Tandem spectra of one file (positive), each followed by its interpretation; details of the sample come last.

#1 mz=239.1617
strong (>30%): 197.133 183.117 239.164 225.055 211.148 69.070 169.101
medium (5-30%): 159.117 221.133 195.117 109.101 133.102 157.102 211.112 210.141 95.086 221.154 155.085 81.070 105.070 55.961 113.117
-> Fragments with one fitting formula: 69.070 C5H9+. RT 19.7 min.

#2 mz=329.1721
strong (>30%): 129.018 [C5H5O4+] 329.172 [C18H26NaO4+ precursor] 157.013 311.199
medium (5-30%): 297.185 139.003 185.081 [C9H13O4+] 315.196 189.016 [C8H6NaO4+] 311.237 57.070 [C4H9+] 109.101 [C8H13+] 171.005 95.086 [C7H11+] 81.070 [C6H9+] 283.206 159.117 [C12H15+] 107.086 [C8H11+] 147.117 [C11H15+] 283.242 135.117 [C10H15+] 61.029 [C2H5O2+]
-> Ion formula probably C18H26NaO4+. This spectrum alone may not be enough to confirm it. Estimated probability 0.68. RT 19.8 min.

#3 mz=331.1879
strong (>30%): 331.188 [C18H28NaO4+ precursor]
weak (<5%): 313.216 317.211 109.101 [C8H13+] 81.070 [C6H9+] 95.086 [C7H11+] 135.117 [C10H15+] 299.200 313.179 [C18H26NaO3+] 121.101 [C9H13+] 83.086 [C6H11+] 123.117 [C9H15+] 271.206 111.081 [C7H11O+] 161.133 [C12H17+] 175.148 [C13H19+] 313.253 107.086 [C8H11+] 285.185 119.086 [C9H11+] 299.163 [C17H24NaO3+] 147.117 [C11H15+]
-> Ion formula probably C18H28NaO4+. Estimated probability 0.56. RT 19.8 min.

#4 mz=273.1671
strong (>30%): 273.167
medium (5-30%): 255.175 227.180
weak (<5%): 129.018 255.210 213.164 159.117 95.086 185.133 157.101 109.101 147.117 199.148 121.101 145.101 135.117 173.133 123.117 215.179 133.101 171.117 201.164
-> Fragments with one fitting formula: 159.117 C12H15+, 157.101 C12H13+, 147.117 C11H15+, 145.101 C11H13+, 121.101 C9H13+, 109.101 C8H13+, 95.086 C7H11+. RT 19.8 min.

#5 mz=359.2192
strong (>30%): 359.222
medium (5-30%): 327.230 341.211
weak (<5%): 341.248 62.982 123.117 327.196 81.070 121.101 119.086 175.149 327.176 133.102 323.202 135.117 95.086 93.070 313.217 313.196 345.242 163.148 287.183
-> Ion formula probably C20H32NaO4+. RT 19.9 min.

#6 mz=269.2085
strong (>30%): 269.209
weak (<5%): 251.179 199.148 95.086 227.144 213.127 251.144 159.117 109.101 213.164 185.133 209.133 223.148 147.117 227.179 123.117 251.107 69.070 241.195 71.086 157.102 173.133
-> Ion formula C14H30NaO3+; adduct and structure open. This ion alone may not settle the call. RT 19.9 min.

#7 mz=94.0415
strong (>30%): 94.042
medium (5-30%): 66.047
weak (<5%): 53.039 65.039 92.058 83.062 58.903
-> Mass differences fit CO to 66.047. Fragments with one fitting formula: 65.039 C5H5+, 53.039 C4H5+. RT 19.9 min.

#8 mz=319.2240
strong (>30%): 319.225 [C18H32NaO3+ precursor]
medium (5-30%): 109.101 [C8H13+] 301.216 287.199 [C17H28NaO2+] 273.222 95.086 [C7H11+]
weak (<5%): 121.101 [C9H13+] 123.117 [C9H15+] 207.785 81.070 [C6H9+] 135.117 [C10H15+] 107.086 [C8H11+] 255.211 69.070 [C5H9+] 149.133 [C11H17+] 301.179 147.117 [C11H15+] 301.160 163.149 [C12H19+] 93.070 [C7H9+] 119.086 [C9H11+] 133.101 [C10H13+]
-> Ion C18H32NaO3+, likely [M+Na]+ of C18H32O3; structure open. Estimated probability 0.76. RT 19.9 min.

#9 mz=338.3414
strong (>30%): 83.086 [C6H11+] 97.101 [C7H13+] 69.070 [C5H9+] 57.070 [C4H9+] 338.341 [C22H44NO+ precursor] 95.086 [C7H11+] 81.070 [C6H9+] 109.101 [C8H13+] 135.117 [C10H15+] 111.117 [C8H15+] 71.086 [C5H11+] 303.305 [C22H39+] 114.092 [C6H12NO+] 149.133 [C11H17+] 85.101 [C6H13+]
medium (5-30%): 121.101 [C9H13+] 100.076 [C5H10NO+] 321.316 [C22H41O+] 123.117 [C9H15+] 125.096 [C8H13O+] 67.054 [C5H7+] 128.107 [C7H14NO+]
-> Ion C22H44NO+, likely [M+H]+ of C22H43NO; structure open. Estimated probability 0.94. RT 19.9 min.

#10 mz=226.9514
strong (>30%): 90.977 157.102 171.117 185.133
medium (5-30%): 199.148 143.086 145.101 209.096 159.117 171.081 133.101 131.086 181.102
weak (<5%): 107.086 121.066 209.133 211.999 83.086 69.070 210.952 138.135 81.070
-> Probably not a sample metabolite as such: salt cluster ion, C3H3O6Na4+. Estimated probability 0.95. RT 19.9 min.

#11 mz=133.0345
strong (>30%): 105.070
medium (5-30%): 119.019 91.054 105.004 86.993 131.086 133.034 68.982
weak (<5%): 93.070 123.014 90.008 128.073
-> Probably not a sample metabolite as such: magnesium adduct ion, MgC3H9O4+. Estimated probability 0.83. RT 19.9 min.

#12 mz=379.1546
strong (>30%): 361.144 [C23H21O4+] 89.060 361.217
medium (5-30%): 133.086 281.188 71.086 [C5H11+] 57.070 [C4H9+] 62.982 85.101 [C6H13+] 333.150 [C22H21O3+] 109.101 [C8H13+] 121.102 [C9H13+] 95.086 [C7H11+] 333.222 361.180 81.070 [C6H9+] 123.117 [C9H15+] 107.086 [C8H11+] 347.221 83.085 [C6H11+] 161.133 [C12H17+] 347.200
-> Ion formula probably C23H23O5+. A better scan would help confirm this. Estimated probability 0.69. RT 19.9 min.

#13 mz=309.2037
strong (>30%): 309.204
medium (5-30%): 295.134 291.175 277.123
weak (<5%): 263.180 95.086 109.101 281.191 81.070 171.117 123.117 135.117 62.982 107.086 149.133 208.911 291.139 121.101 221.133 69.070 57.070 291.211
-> Ion formula probably C16H30NaO4+. This spectrum alone may not be enough to confirm it. RT 20.0 min.

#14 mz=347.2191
strong (>30%): 347.220 [C19H32NaO4+ precursor]
medium (5-30%): 109.102 [C8H13+] 95.086 [C7H11+] 315.194 [C18H28NaO3+] 329.210 [C19H30NaO3+] 81.070 [C6H9+] 121.101 [C9H13+]
weak (<5%): 135.117 [C10H15+] 149.133 [C11H17+] 123.117 [C9H15+] 329.191 329.247 107.086 [C8H11+] 97.102 [C7H13+] 62.982 301.216 279.134 69.070 [C5H9+] 219.117 329.155 159.117 [C12H15+] 119.086 [C9H11+]
-> Ion formula probably C19H32NaO4+. Estimated probability 0.59. RT 20.0 min.

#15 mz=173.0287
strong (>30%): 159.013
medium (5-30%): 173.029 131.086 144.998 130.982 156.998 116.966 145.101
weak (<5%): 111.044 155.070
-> Not annotated. RT 20.1 min.

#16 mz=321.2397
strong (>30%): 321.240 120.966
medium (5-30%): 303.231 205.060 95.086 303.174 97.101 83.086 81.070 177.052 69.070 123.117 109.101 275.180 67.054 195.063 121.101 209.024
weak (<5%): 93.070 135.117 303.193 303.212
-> Ion formula probably C18H34NaO3+. RT 20.1 min.

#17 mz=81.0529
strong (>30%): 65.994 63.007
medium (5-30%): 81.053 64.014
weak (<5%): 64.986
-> Ion formula probably C5H6N+. The selected precursor is its M+1 isotope peak. RT 20.1 min.

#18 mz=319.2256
strong (>30%): 319.225 [C20H31O3+ precursor]
medium (5-30%): 301.216 [C20H29O2+] 109.102 [C8H13+]
weak (<5%): 95.086 [C7H11+] 121.101 [C9H13+] 287.199 81.070 [C6H9+] 123.117 [C9H15+] 287.163 163.148 [C12H19+] 149.133 [C11H17+] 161.133 [C12H17+] 147.117 [C11H15+] 135.117 [C10H15+] 137.133 [C10H17+] 69.070 [C5H9+] 301.197 231.121 301.160 203.089 107.086 [C8H11+] 97.101 [C7H13+]
-> Ion formula probably C20H31O3+. Estimated probability 0.82. RT 20.1 min.

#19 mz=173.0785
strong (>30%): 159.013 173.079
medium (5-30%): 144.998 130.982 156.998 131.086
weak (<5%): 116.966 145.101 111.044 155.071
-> Ion formula probably C6H14NaO4+. This ion alone may not settle the call. RT 20.2 min.

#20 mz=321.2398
strong (>30%): 321.241 [C18H34NaO3+ precursor]
medium (5-30%): 95.086 [C7H11+]
weak (<5%): 69.070 [C5H9+] 81.070 [C6H9+] 109.102 [C8H13+] 123.117 [C9H15+] 97.102 [C7H13+] 83.086 [C6H11+] 121.101 [C9H13+] 207.944 207.955 135.117 [C10H15+] 111.117 [C8H15+] 107.086 [C8H11+] 57.070 [C4H9+] 119.086 [C9H11+] 163.148 [C12H19+] 303.210 137.133 [C10H17+] 289.178 120.967 93.070 [C7H9+]
-> Ion formula probably C18H34NaO3+. This spectrum alone may not be enough to confirm it. Estimated probability 0.63. RT 20.3 min.

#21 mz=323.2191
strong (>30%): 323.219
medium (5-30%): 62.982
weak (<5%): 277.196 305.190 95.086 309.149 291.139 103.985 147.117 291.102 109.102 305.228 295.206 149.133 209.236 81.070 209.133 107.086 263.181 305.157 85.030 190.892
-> Fragments with one fitting formula: 109.102 C8H13+, 107.086 C8H11+, 95.086 C7H11+, 81.070 C6H9+. RT 20.3 min.

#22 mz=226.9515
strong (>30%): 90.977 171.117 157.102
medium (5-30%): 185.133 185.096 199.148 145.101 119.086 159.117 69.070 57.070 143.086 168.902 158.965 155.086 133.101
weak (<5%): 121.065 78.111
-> Probably not a sample metabolite as such: salt cluster ion, C3H3O6Na4+. Estimated probability 0.95. RT 20.3 min.

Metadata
MS platform: Q Exactive HF
Study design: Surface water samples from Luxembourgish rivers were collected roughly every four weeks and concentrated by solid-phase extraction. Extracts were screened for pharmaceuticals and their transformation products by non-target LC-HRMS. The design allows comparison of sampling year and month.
Material: river surface water
Method: LC-HRMS Q Exactive HF, positive mode
Setting: river, Luxembourg monitoring
Extract: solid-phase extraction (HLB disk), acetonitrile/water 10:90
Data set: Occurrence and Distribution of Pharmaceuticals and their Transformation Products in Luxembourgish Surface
